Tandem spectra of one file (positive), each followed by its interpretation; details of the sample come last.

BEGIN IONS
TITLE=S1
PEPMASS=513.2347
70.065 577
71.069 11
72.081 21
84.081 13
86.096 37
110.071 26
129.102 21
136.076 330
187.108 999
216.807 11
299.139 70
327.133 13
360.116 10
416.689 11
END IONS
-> Likely formula C26H32N4O7 ([M+H]+, ion C26H33N4O7+). It comes off at 1.9 min.
Candidates for C26H32N4O7 [M+H]+, with the chance of each: CC(NC(=O)C1CCCN1C(=O)C(Cc1ccc(O)cc1)NC(=O)C(N)Cc1ccc(O)cc1)C(=O)O (in silico), p=0.14; something else, p=0.86
Assigned peaks: m/z 299.139 C17H19N2O3+; m/z 187.108 C8H15N2O3+; m/z 136.076 C8H10NO+; m/z 70.065 C4H8N+

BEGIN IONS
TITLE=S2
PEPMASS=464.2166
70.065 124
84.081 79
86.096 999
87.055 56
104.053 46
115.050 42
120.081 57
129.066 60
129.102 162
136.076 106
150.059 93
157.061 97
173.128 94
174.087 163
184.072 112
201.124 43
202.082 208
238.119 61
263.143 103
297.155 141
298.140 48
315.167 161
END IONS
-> Likely formula C18H33N5O7S ([M+H]+, ion C18H34N5O7S+). Class: Polypeptides. It comes off at 1.9 min.
Candidates for C18H33N5O7S [M+H]+, with the chance of each: CCC(C)C(NC(=O)C(CO)NC(=O)C(N)CC(N)=O)C(=O)NC(CCSC)C(=O)O (in silico), p=0.10; CSCCC(NC(=O)C(CC(C)C)NC(=O)C(CO)NC(=O)C(N)CC(N)=O)C(=O)O (in silico), p=0.06; something else, p=0.84
Assigned peaks: m/z 315.167 C13H23N4O5+; m/z 298.140 C13H20N3O5+; m/z 297.155 C13H21N4O4+; m/z 263.143 C11H23N2O3S+; m/z 238.119 C11H16N3O3+; m/z 202.082 C7H12N3O4+; m/z 201.124 C9H17N2O3+; m/z 184.072 C7H10N3O3+; m/z 174.087 C6H12N3O3+; m/z 173.128 C8H17N2O2+; m/z 157.061 C6H9N2O3+; m/z 150.059 C5H12NO2S+; m/z 136.076 C8H10NO+; m/z 129.102 C6H13N2O+; m/z 129.066 C5H9N2O2+; m/z 120.081 C8H10N+; m/z 115.050 C4H7N2O2+; m/z 104.053 C4H10NS+; m/z 87.055 C3H7N2O+; m/z 86.096 C5H12N+; m/z 84.081 C5H10N+; m/z 70.065 C4H8N+

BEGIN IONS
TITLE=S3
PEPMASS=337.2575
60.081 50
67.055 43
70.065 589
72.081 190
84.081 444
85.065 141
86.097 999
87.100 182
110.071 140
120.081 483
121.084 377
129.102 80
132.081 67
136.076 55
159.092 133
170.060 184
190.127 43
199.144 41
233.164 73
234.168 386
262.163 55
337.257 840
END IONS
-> By mass alone: 136.076 C8H10NO+, 132.081 C9H10N+, 129.102 C6H13N2O+, 120.081 C8H10N+, 110.071 C5H8N3+, 86.097 C5H12N+, 85.065 C5H9O+, 84.081 C5H10N+, 72.081 C4H10N+, 70.065 C4H8N+. Possible markers: 120.081 (phenylalanine immonium), 86.097 (leucine or isoleucine immonium), 84.081 (lysine or pipecolate immonium). Formula: undetermined. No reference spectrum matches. It comes off at 1.9 min.

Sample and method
Source given for the study: environmental samples
Instrument: Q Exactive
Preparation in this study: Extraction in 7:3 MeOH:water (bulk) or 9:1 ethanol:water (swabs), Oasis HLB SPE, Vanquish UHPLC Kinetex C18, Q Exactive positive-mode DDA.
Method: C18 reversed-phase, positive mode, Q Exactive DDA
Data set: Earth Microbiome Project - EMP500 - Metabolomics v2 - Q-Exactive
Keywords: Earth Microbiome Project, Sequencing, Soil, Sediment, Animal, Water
